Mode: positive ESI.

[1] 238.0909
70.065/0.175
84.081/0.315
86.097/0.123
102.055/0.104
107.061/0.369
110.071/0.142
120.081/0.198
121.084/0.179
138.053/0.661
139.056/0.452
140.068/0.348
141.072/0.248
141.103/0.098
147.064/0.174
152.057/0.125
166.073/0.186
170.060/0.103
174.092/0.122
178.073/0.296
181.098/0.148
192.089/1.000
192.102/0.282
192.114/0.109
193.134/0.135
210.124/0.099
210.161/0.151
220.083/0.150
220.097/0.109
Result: Best ion formula, uncertain: C11H13N2O4+. The selected precursor is its M+1 isotope peak. Collision energy 30.

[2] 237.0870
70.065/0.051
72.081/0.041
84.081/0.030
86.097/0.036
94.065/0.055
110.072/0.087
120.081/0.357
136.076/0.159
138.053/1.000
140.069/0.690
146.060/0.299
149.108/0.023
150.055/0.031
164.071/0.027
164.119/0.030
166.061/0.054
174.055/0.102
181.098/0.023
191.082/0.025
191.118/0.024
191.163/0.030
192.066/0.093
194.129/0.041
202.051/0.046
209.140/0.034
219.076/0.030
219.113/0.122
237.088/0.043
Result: Composition C11H13N2O4+; not identified further. A better scan would help confirm this. Collision energy 30.

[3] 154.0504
42.034/0.033
55.054/0.025
56.050/0.107 [C3H6N+]
57.053/0.060
69.070/0.026
70.065/1.000 [C4H8N+]
71.069/0.383
81.070/0.021
84.045/0.138 [C4H6NO+]
84.081/0.118
85.048/0.028
98.060/0.034
98.096/0.024
108.056/0.076
108.081/0.081
109.959/0.022
110.071/0.056
112.027/0.051
112.076/0.055
124.095/0.055
126.055/0.021
126.074/0.027
126.079/0.062
126.092/0.102
136.076/0.411
136.095/0.101
137.071/0.030
154.051/0.059 [C7H8NO3+ precursor]
Result: Best ion formula, uncertain: C7H8NO3+. Confidence 0.74. Collision energy 40.

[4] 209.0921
70.065/0.861 [C4H8N+]
71.086/0.105
72.081/0.036
84.045/0.260 [C4H6NO+]
84.081/0.072 [C5H10N+]
86.097/0.066
94.065/0.054 [C6H8N+]
98.060/0.035
109.076/0.042 [C6H9N2+]
110.071/0.131
113.071/0.036
121.076/0.048 [C7H9N2+]
125.071/0.129 [C6H9N2O+]
136.087/0.084
139.087/0.419 [C7H11N2O+]
140.071/0.032
153.139/0.094
166.061/0.065
167.093/0.050
179.155/0.127
181.098/1.000 [C9H13N2O2+]
181.109/0.133
181.134/0.159
191.082/0.038
191.118/0.102
192.077/0.044
192.103/0.044
209.092/0.359 [C10H13N2O3+ precursor]
Result: Tentatively Kynurenine, Nc1ccccc1C(=O)CC(N)C(=O)O (C10H12N2O3, [M+H]+). Confidence 0.61. Collision energy 30.
Candidates, with the chance of each: Kynurenine, Nc1ccccc1C(=O)CC(N)C(=O)O as [M+H]+: 61%; Cyclo(Pro-Glu), O=C(O)CCC1NC(=O)C2CCCN2C1=O as [M+H-H2O]+: 5%; other: 34%

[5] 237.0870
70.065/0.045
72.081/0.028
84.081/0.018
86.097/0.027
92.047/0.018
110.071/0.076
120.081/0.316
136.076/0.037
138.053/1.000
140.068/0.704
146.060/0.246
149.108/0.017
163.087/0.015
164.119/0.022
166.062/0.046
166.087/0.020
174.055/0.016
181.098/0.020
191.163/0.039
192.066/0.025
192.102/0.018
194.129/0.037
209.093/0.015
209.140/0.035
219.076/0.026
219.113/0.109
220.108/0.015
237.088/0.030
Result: Composition C11H13N2O4+; not identified further. A better scan would help confirm this. Collision energy 30.

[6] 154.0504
43.018/0.017
55.054/0.022
56.050/0.125 [C3H6N+]
57.053/0.067
70.065/1.000 [C4H8N+]
71.069/0.487
82.065/0.018
84.045/0.117 [C4H6NO+]
84.081/0.075
85.048/0.034
98.060/0.023
98.096/0.019
108.056/0.073
108.081/0.064
109.959/0.018
110.072/0.030
112.027/0.030
112.076/0.047
124.095/0.041
125.071/0.018
126.055/0.020
126.074/0.028
126.080/0.033
126.092/0.083
136.076/0.283
136.095/0.076
137.071/0.027
154.051/0.055 [C7H8NO3+ precursor]
Result: Best ion formula, uncertain: C7H8NO3+. Confidence 0.74. Collision energy 40.

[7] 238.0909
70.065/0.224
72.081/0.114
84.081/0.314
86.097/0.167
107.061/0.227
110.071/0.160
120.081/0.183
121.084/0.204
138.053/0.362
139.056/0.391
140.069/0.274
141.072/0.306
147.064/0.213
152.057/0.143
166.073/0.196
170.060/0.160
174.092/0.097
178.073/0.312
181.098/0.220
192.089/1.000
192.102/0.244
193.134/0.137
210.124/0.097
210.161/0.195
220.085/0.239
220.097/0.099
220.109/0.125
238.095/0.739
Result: Fragments with one fitting formula: 166.073 C6H8N5O+, 120.081 C8H10N+, 110.071 C5H8N3+, 86.097 C5H12N+, 84.081 C5H10N+, 72.081 C4H10N+, 70.065 C4H8N+. Often a marker: 120.081 (phenylalanine immonium), 110.071 (histidine immonium), 86.097 (leucine or isoleucine immonium); isomers are possible. Collision energy 30.

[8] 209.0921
70.065/0.835 [C4H8N+]
71.086/0.072
72.081/0.029
84.045/0.241 [C4H6NO+]
84.081/0.090 [C5H10N+]
86.097/0.042
94.065/0.041 [C6H8N+]
98.060/0.029
109.076/0.032
110.071/0.142
121.076/0.045 [C7H9N2+]
125.035/0.039
125.071/0.127 [C6H9N2O+]
136.087/0.073
139.087/0.377 [C7H11N2O+]
140.071/0.036
153.139/0.094
166.062/0.071
167.093/0.043
179.155/0.086
181.098/1.000 [C9H13N2O2+]
181.109/0.152
181.134/0.135
191.082/0.032
191.118/0.072
192.077/0.046
192.103/0.043
209.092/0.371 [C10H13N2O3+ precursor]
Result: Tentatively Kynurenine, Nc1ccccc1C(=O)CC(N)C(=O)O (C10H12N2O3, [M+H]+). Confidence 0.61. Collision energy 30.
Candidates, with the chance of each: Kynurenine, Nc1ccccc1C(=O)CC(N)C(=O)O as [M+H]+: 61%; Cyclo(Pro-Glu), O=C(O)CCC1NC(=O)C2CCCN2C1=O as [M+H-H2O]+: 5%; other: 34%

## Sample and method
Organism or sample type: Bacteroides uniformis
Instrument: Thermo Orbitrap Exploris 480
Medium: tryptic soy broth
Strain: strain C4
Material: culture supernatant
Sample metadata: chromatography: Reversed phase; CORTECS UPLC T3 (50 x 2.1mm, 1.6um); sample source: Human gut bacteria; condition: Control
Project: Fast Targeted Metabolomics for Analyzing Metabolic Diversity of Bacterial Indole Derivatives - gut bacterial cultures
